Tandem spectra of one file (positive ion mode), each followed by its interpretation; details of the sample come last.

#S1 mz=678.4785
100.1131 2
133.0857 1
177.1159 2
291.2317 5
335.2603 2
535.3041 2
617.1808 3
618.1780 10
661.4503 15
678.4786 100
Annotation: Tentatively CCCCCCCCCc1ccc(OCCOCCOCCOCCOCCOCCOCCOCCOCCOCCO)cc1 or a related isomer (C35H64O11, [M+NH4]+). Retention 1.4 min.
Annotated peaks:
m/z 133.0857 C6H13O3+
m/z 177.1159 C11H15NO+•
m/z 291.2317 C19H31O2+
m/z 661.4503 C35H65O11+ loss of NH3
m/z 678.4786 C35H68NO11+ (precursor)
Chance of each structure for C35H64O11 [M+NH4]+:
CCCCCCCCCc1ccc(OCCOCCOCCOCCOCCOCCOCCOCCOCCOCCO)cc1 (42%)
CCCCCCCCCc1ccccc1OCCOCCOCCOCCOCCOCCOCCOCCOCCOCCO (10%)
CCCCCCC(C)(C)c1ccc(OCCOCCOCCOCCOCCOCCOCCOCCOCCOCCO)cc1 (6%)
CCC(C)CCC(CC)c1ccc(OCCOCCOCCOCCOCCOCCOCCOCCOCCOCCO)cc1 (5%)
CC(C)CCCCCCc1ccc(OCCOCCOCCOCCOCCOCCOCCOCCOCCOCCO)cc1 (4%)
other (33%)

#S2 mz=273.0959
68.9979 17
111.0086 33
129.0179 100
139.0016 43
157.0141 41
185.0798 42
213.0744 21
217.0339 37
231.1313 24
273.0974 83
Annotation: Best ion formula, uncertain: C12H17O7+. This scan alone may not settle the call. Retention 1.4 min.
Annotated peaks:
m/z 68.9979 C3HO2+
m/z 111.0086 C5H3O3+
m/z 129.0179 C5H5O4+
m/z 157.0141 C6H5O5+
m/z 217.0339 C8H9O7+ loss of C4H8
m/z 273.0974 C12H17O7+ (precursor)

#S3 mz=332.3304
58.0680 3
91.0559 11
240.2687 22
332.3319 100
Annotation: [M]+ of C23H42N; probably Benzyl-dimethyl-tetradecylammonium, CCCCCCCCCCCCCC[N+](C)(C)Cc1ccccc1 or a near isomer. Class: Benzene and substituted derivatives. This scan alone may not settle the call. Retention 1.5 min.
Annotated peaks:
m/z 240.2687 C16H34N+ loss of C7H8
m/z 332.3319 C23H42N+ (precursor)
Chance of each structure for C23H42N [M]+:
Benzyl-dimethyl-tetradecylammonium, CCCCCCCCCCCCCC[N+](C)(C)Cc1ccccc1 (90%)
other (10%)

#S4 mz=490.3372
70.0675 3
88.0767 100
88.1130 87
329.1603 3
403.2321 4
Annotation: Formula candidates: C25H48NO8+ 0.59. Under C25H48NO8+: fragment formulas: 403.2321 C20H35O8+, 88.1130 C5H14N+, 88.0767 C4H10NO+. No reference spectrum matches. Retention 1.5 min.

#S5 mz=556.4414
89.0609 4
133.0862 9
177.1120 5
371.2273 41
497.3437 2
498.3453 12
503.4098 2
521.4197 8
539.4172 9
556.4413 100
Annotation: Tentatively Octaethylene glycol monododecyl ether, CCCCCCCCCCCCOCCOCCOCCOCCOCCOCCOCCOCCO or a related isomer (C28H58O9, [M+NH4]+). Class: Organooxygen compounds. Retention 1.5 min.
Annotated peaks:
m/z 133.0862 C6H13O3+
m/z 177.1120 C8H17O4+
m/z 371.2273 C16H35O9+
m/z 539.4172 C28H59O9+ loss of NH3
m/z 556.4413 C28H62NO9+ (precursor)
Chance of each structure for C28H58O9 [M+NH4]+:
Octaethylene glycol monododecyl ether, CCCCCCCCCCCCOCCOCCOCCOCCOCCOCCOCCOCCO (60%)
CCCCCCCCCCC(C)OCCOCCOCCOCCOCCOCCOCCOCCO (in silico) (3%)
other (37%)

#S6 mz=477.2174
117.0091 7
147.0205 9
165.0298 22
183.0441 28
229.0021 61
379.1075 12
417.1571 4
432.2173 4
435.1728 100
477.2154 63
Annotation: Best ion formula, uncertain: C22H39O7P2+. Class: Benzene and substituted derivatives. Retention 1.6 min.
Annotated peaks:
m/z 147.0205 C5H8O3P+
m/z 183.0441 C12H7O2+
m/z 229.0021 C5H11O6P2+
m/z 379.1075 C15H25O7P2+ loss of C7H14
m/z 417.1571 C19H31O6P2+ loss of C3H8O
m/z 435.1728 C19H33O7P2+ loss of C3H6
m/z 477.2154 C22H39O7P2+ (precursor)

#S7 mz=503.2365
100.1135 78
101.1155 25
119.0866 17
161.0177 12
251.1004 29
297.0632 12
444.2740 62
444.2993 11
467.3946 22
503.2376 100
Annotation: Low-mass fragments fit 119.0866 C9H11+. Formula: undetermined. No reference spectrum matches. Retention 1.6 min.

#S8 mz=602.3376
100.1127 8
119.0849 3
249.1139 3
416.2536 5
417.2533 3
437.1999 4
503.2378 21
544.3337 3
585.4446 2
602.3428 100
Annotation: Low-mass fragments fit 119.0849 C9H11+, 100.1127 C6H14N+. Formula: undetermined. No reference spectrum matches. Retention 1.6 min.

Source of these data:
Species: Homo sapiens
Clinical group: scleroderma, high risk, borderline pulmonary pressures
Material: plasma
Method: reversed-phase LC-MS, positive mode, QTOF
Treatment: peak exercise
Dataset: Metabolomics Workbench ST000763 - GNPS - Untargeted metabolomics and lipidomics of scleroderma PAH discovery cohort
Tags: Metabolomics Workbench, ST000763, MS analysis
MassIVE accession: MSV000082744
